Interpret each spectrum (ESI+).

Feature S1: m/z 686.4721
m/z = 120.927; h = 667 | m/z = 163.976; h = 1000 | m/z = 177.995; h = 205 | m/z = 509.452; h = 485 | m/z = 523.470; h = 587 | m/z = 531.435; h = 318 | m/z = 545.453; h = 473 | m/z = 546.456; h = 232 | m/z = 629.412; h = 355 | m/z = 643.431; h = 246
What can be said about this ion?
Mass differences fit C2H8NO4P to 545.453. Tentatively the lipid PE 30:0 (C35H70NO8P, [M+Na]+). Estimated probability 0.53. Eluted at 6.4 min.

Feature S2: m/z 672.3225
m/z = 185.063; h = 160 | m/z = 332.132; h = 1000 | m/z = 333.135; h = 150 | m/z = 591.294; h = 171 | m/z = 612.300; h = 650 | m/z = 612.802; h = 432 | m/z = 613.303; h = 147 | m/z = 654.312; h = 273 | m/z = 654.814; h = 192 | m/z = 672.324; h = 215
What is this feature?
Mass differences fit H2O to 654.312, C2H4O2 to 612.300. Eluted at 2.4 min.

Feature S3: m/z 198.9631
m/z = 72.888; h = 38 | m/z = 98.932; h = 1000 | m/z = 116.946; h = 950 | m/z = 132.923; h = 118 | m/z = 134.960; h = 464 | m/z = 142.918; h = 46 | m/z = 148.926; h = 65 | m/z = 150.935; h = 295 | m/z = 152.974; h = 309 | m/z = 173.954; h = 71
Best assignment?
Likely inorganic or metal-containing ion. Estimated probability 0.80. Eluted at 4.1 min.

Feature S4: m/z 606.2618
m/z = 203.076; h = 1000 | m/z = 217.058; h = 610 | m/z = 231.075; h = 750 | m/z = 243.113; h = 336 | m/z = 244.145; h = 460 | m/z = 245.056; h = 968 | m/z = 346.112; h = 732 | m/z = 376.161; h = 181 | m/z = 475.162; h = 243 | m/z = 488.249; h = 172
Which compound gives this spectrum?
No annotation. Eluted at 2.1 min.

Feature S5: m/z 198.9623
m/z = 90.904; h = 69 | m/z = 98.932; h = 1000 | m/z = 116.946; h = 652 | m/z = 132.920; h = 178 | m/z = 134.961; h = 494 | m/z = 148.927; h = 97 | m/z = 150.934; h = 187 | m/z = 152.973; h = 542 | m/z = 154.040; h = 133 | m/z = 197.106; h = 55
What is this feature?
Likely inorganic or metal-containing ion. Estimated probability 0.80. Eluted at 4.4 min.

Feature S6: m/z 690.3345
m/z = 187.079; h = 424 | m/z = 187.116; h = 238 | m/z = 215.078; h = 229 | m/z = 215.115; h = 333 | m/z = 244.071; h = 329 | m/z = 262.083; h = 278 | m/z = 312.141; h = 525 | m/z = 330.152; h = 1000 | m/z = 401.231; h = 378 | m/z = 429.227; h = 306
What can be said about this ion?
Ranked ion formulas (unconfirmed): C36H52NO10S+ (score 0.09, explains 96%). Eluted at 1.5 min.

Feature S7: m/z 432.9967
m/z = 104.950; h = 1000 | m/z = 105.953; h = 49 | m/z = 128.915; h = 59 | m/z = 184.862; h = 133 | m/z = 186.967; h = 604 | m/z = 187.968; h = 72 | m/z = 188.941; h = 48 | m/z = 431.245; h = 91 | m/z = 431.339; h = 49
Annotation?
Likely inorganic or metal-containing ion. Estimated probability 0.80. Eluted at 6.1 min.

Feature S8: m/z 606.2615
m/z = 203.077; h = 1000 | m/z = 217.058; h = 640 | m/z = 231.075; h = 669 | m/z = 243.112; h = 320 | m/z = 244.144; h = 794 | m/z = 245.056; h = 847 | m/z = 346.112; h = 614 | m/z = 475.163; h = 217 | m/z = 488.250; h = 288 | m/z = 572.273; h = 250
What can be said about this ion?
Mass differences fit H2S to 572.273. Eluted at 2.1 min.

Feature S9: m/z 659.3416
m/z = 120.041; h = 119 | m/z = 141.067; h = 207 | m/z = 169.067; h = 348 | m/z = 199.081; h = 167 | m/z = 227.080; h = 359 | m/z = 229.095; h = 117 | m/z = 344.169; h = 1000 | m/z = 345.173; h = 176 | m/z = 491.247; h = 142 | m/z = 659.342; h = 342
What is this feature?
Not annotated. Eluted at 3.1 min.

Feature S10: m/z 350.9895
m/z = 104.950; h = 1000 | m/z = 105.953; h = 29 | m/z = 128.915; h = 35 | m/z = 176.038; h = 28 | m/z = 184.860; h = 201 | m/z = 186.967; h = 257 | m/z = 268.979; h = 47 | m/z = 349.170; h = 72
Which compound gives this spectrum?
Likely inorganic or metal-containing ion. Estimated probability 0.80. Eluted at 6.1 min.

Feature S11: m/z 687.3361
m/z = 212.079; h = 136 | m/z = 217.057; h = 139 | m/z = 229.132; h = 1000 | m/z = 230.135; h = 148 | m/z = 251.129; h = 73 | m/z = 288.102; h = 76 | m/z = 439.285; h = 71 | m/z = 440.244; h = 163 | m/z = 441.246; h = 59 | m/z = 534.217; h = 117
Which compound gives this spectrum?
Not annotated. Eluted at 3.3 min.

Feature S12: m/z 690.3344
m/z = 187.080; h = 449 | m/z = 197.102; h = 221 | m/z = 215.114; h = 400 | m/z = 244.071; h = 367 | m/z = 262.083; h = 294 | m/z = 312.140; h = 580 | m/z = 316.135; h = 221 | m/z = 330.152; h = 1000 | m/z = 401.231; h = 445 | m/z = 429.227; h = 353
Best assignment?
Ranked ion formulas (unconfirmed): C36H52NO10S+ (score 0.10, explains 96%). Eluted at 1.4 min.

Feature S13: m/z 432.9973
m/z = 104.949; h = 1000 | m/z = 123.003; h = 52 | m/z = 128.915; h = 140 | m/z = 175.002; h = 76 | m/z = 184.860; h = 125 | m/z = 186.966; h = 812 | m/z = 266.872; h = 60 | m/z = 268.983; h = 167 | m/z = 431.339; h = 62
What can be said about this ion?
Likely inorganic or metal-containing ion. Estimated probability 0.80. Eluted at 6.0 min.

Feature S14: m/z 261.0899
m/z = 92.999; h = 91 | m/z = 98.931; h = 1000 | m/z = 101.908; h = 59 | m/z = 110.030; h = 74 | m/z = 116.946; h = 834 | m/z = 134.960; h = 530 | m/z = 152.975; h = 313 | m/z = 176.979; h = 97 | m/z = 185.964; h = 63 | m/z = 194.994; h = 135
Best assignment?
Likely inorganic or metal-containing ion. Estimated probability 0.80. Eluted at 3.9 min.

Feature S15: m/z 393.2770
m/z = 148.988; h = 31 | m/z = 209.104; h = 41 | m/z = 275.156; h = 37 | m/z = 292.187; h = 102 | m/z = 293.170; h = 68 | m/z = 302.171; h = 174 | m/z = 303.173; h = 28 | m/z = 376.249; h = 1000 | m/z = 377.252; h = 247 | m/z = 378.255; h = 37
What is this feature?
Mass differences fit NH3 to 376.249. Ranked ion formulas (unconfirmed): C20H38N2NaO4+ (score 0.82, explains 60%); C19H41N2O4S+ (score 0.17, explains 54%). Top candidate: [M+Na]+ of C20H38N2O4. Eluted at 4.5 min.

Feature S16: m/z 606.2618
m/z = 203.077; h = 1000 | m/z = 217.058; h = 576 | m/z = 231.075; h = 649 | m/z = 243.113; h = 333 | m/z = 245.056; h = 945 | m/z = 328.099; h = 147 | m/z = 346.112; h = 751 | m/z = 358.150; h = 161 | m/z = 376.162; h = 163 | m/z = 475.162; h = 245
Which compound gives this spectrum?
Ranked ion formulas (unconfirmed): C27H46NO10P2+ (score 0.32, explains 100%). Eluted at 2.2 min.

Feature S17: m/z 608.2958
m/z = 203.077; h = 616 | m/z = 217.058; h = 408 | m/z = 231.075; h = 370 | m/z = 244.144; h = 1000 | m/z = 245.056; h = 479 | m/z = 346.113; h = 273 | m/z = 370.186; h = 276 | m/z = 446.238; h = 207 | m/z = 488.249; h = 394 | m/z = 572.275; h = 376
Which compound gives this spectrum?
Mass differences fit 2 H2O to 572.275, C6H10O5 to 446.238. Eluted at 1.8 min.

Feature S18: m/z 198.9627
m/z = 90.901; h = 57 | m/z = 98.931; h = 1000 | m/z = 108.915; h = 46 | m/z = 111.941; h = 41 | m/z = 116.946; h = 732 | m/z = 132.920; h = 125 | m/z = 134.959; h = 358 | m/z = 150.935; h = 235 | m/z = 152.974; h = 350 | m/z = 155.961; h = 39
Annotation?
Likely inorganic or metal-containing ion. Estimated probability 0.80. Eluted at 4.3 min.

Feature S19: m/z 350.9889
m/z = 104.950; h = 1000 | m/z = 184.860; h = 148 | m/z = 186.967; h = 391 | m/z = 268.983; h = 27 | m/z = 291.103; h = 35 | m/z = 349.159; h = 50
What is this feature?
Likely inorganic or metal-containing ion. Estimated probability 0.80. Eluted at 6.1 min.

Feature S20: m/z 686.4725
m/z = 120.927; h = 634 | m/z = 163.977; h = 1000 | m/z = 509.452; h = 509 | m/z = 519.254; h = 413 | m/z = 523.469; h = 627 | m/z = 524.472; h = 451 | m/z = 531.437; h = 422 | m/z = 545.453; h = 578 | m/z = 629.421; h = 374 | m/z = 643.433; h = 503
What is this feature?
Mass differences fit C2H8NO4P to 545.453. Ion formula probably C35H70NNaO8P+. Estimated probability 0.54. Eluted at 6.4 min.

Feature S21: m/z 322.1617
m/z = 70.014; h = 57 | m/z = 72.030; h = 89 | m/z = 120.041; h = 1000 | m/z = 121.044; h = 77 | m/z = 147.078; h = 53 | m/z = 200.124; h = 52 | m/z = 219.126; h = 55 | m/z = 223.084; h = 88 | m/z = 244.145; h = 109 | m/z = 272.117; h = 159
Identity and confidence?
No annotation. Eluted at 1.7 min.

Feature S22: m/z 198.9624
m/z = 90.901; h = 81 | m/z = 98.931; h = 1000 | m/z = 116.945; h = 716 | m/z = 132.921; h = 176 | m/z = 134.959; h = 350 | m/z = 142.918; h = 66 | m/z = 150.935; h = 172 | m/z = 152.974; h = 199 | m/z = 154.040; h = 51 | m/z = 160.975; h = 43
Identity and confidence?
Likely inorganic or metal-containing ion. Estimated probability 0.80. Eluted at 4.1 min.

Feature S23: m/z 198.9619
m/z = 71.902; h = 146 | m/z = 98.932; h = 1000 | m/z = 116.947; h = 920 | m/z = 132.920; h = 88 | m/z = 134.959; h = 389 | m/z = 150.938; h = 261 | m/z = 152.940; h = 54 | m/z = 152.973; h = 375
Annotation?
Likely inorganic or metal-containing ion. Estimated probability 0.80. Eluted at 4.7 min.

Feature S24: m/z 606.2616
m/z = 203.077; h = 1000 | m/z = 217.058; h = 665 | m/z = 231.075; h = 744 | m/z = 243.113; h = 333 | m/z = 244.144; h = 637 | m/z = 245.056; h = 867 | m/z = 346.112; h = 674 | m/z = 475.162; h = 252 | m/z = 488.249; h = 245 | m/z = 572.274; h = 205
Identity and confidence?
Mass differences fit H2S to 572.274. Eluted at 2.1 min.

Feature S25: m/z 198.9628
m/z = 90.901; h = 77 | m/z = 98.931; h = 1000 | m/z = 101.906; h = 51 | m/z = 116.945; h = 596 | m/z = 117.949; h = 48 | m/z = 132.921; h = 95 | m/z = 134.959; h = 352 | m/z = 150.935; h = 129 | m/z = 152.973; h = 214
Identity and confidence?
Likely inorganic or metal-containing ion. Estimated probability 0.80. Eluted at 4.8 min.

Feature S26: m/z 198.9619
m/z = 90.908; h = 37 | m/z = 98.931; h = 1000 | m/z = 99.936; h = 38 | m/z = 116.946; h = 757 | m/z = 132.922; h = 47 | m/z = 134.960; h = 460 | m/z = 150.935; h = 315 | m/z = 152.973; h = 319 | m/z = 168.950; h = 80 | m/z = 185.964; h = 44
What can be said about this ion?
Likely inorganic or metal-containing ion. Estimated probability 0.80. Eluted at 4.2 min.

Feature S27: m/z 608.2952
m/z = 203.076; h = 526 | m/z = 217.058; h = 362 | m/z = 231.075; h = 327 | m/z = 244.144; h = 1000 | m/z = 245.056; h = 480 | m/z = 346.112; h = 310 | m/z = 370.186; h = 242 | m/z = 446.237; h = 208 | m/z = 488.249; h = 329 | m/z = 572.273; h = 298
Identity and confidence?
Mass differences fit 2 H2O to 572.273, C6H10O5 to 446.237. Eluted at 1.9 min.

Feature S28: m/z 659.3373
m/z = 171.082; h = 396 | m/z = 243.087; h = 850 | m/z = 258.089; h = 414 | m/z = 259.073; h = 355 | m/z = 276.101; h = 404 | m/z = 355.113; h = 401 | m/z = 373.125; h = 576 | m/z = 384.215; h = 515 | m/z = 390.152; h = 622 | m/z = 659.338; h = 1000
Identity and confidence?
No annotation. Eluted at 2.3 min.

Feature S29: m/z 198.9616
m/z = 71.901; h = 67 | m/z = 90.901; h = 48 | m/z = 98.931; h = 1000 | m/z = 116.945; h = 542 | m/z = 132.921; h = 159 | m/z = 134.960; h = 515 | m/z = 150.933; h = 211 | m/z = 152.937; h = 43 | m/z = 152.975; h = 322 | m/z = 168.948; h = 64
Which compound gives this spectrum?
Likely inorganic or metal-containing ion. Estimated probability 0.80. Eluted at 4.4 min.

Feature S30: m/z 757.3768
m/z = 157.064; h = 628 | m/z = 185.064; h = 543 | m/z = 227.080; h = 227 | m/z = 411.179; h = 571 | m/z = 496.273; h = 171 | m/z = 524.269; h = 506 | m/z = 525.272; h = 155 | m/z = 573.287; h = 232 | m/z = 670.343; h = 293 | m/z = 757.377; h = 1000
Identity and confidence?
Ranked ion formulas (unconfirmed): C40H57N2O10S+ (score 0.16, explains 97%). Eluted at 2.6 min.

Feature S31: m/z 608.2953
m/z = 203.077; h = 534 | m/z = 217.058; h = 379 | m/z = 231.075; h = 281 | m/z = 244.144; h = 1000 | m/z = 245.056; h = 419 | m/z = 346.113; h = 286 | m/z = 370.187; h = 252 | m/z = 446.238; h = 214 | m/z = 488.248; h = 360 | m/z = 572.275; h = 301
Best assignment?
Mass differences fit 2 H2O to 572.275, C6H10O5 to 446.238. Eluted at 1.8 min.

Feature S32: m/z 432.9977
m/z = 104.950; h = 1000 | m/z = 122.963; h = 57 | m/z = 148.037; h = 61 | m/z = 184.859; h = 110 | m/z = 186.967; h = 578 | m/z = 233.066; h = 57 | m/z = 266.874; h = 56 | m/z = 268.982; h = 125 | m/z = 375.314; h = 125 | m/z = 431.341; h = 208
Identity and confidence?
Likely inorganic or metal-containing ion. Estimated probability 0.80. Eluted at 6.2 min.

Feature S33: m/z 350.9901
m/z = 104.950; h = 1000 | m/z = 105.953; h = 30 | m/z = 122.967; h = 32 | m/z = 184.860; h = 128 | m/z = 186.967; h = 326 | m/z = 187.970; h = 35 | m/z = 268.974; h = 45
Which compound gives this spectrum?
Likely inorganic or metal-containing ion. Estimated probability 0.80. Eluted at 6.0 min.

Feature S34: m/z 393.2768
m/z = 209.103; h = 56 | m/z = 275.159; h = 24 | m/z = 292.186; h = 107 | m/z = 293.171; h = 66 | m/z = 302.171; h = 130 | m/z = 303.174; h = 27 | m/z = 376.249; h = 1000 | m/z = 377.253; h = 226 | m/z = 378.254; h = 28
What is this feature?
Mass differences fit NH3 to 376.249. Ranked ion formulas (unconfirmed): C19H41N2O4S+ (score 0.18, explains 55%). Eluted at 4.5 min.

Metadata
Mass spectrometer: impact HD
Study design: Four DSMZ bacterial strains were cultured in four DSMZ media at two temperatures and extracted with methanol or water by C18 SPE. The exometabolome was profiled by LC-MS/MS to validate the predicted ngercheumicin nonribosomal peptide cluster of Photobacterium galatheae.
Sample metadata: extract: water; setting: growth temperature 28 C; medium: DSMZ medium 535; run type: medium control
Dataset: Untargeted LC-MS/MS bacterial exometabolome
